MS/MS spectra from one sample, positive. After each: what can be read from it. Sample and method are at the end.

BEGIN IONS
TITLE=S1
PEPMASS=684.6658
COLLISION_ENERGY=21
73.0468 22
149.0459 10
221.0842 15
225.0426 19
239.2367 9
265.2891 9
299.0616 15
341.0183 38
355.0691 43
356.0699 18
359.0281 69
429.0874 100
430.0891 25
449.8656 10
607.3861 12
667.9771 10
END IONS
Likely siloxane background ion. Retention time: 733 s.

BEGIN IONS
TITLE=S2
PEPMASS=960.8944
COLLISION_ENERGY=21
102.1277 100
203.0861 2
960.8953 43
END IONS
Best ion formula, uncertain: C61H118NO6+. A better scan would help confirm this. Retention time: 735 s.

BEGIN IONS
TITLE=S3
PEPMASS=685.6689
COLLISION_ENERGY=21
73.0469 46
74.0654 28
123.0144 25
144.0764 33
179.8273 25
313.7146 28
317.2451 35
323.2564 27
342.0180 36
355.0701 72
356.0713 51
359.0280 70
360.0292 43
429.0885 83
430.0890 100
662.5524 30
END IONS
Likely siloxane background ion. A better scan would help confirm this. Retention time: 735 s.

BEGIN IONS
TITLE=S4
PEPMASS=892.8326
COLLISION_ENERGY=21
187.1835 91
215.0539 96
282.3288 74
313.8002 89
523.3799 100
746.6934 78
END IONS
Best ion formula, uncertain: C56H110NO6+. A better scan would help confirm this. Much of the strong signal is not assigned to this ion. Retention time: 733 s.

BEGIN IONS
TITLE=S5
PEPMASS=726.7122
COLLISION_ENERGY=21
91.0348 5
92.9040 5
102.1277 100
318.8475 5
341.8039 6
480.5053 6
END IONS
Best ion formula, uncertain: C49H92NO2+. Retention time: 734 s.

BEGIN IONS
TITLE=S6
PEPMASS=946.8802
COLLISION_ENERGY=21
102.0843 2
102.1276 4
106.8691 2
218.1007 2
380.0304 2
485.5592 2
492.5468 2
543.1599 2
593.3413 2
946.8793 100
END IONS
Best ion formula, uncertain: C60H116NO6+. A better scan would help confirm this. Retention time: 735 s.

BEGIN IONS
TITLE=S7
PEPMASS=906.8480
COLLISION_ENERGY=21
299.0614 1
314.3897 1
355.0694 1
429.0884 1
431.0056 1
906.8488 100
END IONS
Best ion formula, uncertain: C57H112NO6+. A better scan would help confirm this. Retention time: 733 s.

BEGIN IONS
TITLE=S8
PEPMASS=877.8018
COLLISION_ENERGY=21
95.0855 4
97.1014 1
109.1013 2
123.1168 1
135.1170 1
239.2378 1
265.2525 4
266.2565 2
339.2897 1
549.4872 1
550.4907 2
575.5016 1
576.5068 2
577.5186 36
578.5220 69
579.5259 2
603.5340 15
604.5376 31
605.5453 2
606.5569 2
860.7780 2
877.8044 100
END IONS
Ion formula C55H106NO6+; adduct and structure open. What was isolated is the M+1 isotope of that ion. Retention time: 735 s.

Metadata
Sample origin: Homo sapiens; human cytomegalovirus
Acquired on: Thermo Orbitrap Exploris 240
Preparation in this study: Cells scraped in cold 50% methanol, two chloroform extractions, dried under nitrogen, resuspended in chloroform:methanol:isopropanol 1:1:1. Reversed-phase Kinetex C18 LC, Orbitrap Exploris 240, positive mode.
Sample: method: positive mode, reversed phase C18; material: cultured primary fibroblast cells; time: 72 hours post infection; treatment: HCMV infection with vehicle (water); strain: primary human foreskin fibroblasts (HFF)
Data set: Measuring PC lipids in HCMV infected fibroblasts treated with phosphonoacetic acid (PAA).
